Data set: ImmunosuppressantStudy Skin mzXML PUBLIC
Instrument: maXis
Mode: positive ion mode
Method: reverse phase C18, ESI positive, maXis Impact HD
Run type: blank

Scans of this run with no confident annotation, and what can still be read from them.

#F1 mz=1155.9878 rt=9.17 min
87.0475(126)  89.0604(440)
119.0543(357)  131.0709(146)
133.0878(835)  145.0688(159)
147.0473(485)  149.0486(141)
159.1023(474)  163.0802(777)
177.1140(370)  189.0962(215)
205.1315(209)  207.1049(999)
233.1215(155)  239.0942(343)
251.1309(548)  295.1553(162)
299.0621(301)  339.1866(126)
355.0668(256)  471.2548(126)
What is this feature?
Fragments with one fitting formula: 159.1023 C8H15O3+, 131.0709 C6H11O3+, 89.0604 C4H9O2+. No confident formula. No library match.

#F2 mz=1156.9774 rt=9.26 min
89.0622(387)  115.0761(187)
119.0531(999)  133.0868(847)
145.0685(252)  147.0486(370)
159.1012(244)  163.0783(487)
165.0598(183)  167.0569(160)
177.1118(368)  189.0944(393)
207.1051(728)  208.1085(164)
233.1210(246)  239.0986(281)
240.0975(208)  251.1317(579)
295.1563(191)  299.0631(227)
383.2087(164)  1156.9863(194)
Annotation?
Fragments with one fitting formula: 133.0868 C6H13O3+, 115.0761 C6H11O2+. No confident formula. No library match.

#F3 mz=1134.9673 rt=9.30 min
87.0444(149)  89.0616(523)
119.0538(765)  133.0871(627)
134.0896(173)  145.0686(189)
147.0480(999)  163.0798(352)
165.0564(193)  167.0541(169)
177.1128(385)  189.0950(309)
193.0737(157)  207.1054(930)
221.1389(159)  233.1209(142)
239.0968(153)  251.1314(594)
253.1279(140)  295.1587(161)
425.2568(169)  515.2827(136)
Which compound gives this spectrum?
Fragments with one fitting formula: 87.0444 C4H7O2+. No confident formula. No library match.

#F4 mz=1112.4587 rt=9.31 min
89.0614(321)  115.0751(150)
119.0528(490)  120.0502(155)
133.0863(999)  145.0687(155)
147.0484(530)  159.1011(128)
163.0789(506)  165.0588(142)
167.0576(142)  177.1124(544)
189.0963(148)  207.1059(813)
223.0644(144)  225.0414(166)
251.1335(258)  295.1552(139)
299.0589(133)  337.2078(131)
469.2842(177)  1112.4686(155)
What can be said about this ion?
Fragments with one fitting formula: 133.0863 C6H13O3+. No confident formula. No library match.

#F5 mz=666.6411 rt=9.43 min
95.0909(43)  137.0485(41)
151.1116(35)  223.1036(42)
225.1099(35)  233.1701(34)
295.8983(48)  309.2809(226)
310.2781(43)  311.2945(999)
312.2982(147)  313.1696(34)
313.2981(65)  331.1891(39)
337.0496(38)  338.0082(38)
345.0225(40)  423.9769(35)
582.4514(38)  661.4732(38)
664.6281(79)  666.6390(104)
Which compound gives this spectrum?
Tentative formulas, best first: C42H84NO4+ (48% of fragment height). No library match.

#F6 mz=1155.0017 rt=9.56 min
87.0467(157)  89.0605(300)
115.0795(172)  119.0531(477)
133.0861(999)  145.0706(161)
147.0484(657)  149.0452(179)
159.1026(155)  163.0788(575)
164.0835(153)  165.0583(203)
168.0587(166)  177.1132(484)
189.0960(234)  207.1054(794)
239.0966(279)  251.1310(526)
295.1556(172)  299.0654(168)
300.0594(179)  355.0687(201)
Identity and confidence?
Fragments with one fitting formula: 159.1026 C8H15O3+, 89.0605 C4H9O2+. No confident formula. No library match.

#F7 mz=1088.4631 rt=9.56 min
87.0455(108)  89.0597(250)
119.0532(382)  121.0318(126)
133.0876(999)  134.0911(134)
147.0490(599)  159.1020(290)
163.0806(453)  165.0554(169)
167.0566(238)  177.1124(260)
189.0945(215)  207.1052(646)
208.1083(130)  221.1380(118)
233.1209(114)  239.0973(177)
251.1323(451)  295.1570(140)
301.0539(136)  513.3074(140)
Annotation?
Fragments with one fitting formula: 159.1020 C8H15O3+, 89.0597 C4H9O2+. No confident formula. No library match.

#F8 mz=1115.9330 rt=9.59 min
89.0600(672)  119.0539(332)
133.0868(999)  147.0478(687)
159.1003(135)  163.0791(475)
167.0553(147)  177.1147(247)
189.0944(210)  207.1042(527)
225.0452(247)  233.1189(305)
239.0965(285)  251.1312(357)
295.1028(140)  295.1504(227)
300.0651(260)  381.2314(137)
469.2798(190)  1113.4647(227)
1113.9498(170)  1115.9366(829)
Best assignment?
Fragments with one fitting formula: 133.0868 C6H13O3+, 89.0600 C4H9O2+. No confident formula. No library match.

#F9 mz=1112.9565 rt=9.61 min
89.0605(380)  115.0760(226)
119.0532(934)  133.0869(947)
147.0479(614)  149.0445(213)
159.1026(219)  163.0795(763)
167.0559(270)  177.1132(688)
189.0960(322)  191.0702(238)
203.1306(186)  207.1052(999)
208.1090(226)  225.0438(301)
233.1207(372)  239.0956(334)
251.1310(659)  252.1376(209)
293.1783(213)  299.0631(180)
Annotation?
Fragments with one fitting formula: 159.1026 C8H15O3+, 133.0869 C6H13O3+, 115.0760 C6H11O2+, 89.0605 C4H9O2+. No confident formula. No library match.

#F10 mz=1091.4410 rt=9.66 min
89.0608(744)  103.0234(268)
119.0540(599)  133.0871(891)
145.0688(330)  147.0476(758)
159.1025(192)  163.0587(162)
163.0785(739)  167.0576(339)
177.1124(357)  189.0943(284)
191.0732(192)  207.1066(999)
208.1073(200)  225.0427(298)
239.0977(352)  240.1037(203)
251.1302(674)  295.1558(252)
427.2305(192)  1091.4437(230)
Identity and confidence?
Fragments with one fitting formula: 159.1025 C8H15O3+, 89.0608 C4H9O2+. No confident formula. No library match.

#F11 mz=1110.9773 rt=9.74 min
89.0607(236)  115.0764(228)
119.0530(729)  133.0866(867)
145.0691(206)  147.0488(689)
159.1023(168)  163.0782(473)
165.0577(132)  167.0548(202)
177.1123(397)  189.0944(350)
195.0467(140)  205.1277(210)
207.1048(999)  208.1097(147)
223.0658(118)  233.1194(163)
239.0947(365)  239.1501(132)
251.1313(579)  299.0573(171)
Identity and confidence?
Fragments with one fitting formula: 159.1023 C8H15O3+, 133.0866 C6H13O3+, 115.0764 C6H11O2+, 89.0607 C4H9O2+. No confident formula. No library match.

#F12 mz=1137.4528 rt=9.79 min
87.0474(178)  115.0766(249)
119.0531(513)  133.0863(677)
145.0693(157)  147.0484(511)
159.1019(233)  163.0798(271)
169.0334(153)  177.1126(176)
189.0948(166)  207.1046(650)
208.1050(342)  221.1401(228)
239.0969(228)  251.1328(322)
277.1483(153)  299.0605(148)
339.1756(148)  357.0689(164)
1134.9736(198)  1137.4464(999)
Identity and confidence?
Fragments with one fitting formula: 159.1019 C8H15O3+, 133.0863 C6H13O3+. No confident formula. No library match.

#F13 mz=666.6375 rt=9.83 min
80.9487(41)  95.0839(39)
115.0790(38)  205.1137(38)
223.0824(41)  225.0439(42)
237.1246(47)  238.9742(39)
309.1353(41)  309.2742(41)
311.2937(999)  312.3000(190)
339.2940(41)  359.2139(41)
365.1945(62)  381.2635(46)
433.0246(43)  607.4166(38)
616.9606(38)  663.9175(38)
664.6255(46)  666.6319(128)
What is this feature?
Best ion formula, uncertain: C42H84NO4+. A better scan would help confirm this.
